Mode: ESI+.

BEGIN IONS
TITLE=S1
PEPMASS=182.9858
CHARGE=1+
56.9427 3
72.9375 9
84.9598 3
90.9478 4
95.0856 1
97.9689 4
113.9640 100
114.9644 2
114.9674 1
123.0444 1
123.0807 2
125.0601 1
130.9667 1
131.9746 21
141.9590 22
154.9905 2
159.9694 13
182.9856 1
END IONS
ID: Likely inorganic or metal-containing ion. Retention 1.0 min.

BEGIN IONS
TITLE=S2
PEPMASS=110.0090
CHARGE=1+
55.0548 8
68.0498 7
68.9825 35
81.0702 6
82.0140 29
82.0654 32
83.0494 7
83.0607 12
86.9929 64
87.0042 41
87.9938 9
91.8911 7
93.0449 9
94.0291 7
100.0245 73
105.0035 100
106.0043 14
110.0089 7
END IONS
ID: Likely magnesium adduct ion: MgC3H4NO2+. Retention 1.0 min.

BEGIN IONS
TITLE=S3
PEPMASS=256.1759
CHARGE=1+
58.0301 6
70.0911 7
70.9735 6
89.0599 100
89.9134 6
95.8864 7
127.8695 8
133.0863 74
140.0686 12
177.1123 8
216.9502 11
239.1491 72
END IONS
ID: [M+NH4]+ of C10H22O6, probably pentaethylene glycol, OCCOCCOCCOCCOCCO. Retention 1.0 min.
Possible structures for C10H22O6 [M+NH4]+ (probability): pentaethylene glycol, OCCOCCOCCOCCOCCO, p=0.89 | none of these, p=0.11
Peak assignments: m/z 89.0599 C4H9O2+ (piece *CCOCCO) | m/z 133.0863 C6H13O3+ (piece *CCOCCOCCO) | m/z 177.1123 C8H17O4+ (piece *CCOCCOCCOCCO) | m/z 239.1491 C10H23O6+ (loss of NH3)

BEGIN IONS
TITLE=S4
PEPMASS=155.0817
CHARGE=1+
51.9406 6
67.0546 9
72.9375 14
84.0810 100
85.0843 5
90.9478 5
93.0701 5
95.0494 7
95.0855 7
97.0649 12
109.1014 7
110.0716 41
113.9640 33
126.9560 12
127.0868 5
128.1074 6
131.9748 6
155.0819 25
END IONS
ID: C7H11N2O2+; most likely C7H10N2O2 as [M+H]+. No structure assigned. Retention 1.0 min.
Possible structures for C7H10N2O2 [M+H]+ (probability): 1,3-diazaspiro[4.4]nonane-2,4-dione, O=C1NC(=O)C2(CCCC2)N1, p=0.25 | none of these, p=0.75
Peak assignments: m/z 67.0546 C5H7+ (loss of C2H4N2O2) | m/z 84.0810 C5H10N+ (loss of C2HNO2) | m/z 95.0494 C6H7O+ (loss of CH4N2O) | m/z 97.0649 C6H9O+ (loss of CH2N2O) | m/z 127.0868 C6H11N2O+ (loss of CO) | m/z 155.0819 C7H11N2O2+ (precursor)

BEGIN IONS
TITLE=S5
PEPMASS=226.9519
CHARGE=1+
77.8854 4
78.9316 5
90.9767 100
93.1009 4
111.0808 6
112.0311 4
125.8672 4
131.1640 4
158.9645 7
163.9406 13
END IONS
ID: Likely inorganic or metal-containing ion. Retention 1.0 min.

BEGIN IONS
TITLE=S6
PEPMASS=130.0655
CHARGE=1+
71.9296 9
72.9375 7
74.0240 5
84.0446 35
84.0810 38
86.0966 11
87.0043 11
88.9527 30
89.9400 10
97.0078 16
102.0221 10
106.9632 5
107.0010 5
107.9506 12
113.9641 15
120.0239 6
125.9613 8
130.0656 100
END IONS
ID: Ion formula probably C9H8N+. May be an in-source fragment. Much of the strong signal is not assigned to this ion. Retention 1.1 min.

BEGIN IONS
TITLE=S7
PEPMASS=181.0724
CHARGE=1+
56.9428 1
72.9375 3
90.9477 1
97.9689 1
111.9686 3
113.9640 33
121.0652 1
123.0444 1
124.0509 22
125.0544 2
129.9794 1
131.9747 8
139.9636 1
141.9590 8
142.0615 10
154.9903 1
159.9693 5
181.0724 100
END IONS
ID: Composition C7H9N4O2+; not identified further. Retention 1.1 min.

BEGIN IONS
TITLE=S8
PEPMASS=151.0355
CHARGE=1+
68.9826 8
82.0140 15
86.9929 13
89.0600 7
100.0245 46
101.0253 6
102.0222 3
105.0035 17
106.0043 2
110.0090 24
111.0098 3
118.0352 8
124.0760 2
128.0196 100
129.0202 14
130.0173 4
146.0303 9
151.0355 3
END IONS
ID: Likely magnesium adduct ion: MgC5H7N2O2+. Retention 1.1 min.

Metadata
Source: Homo sapiens
Acquired on: Q Exactive
Material: serum
Title: U19 T1000 Serum Untargeted Metabolomics
MassIVE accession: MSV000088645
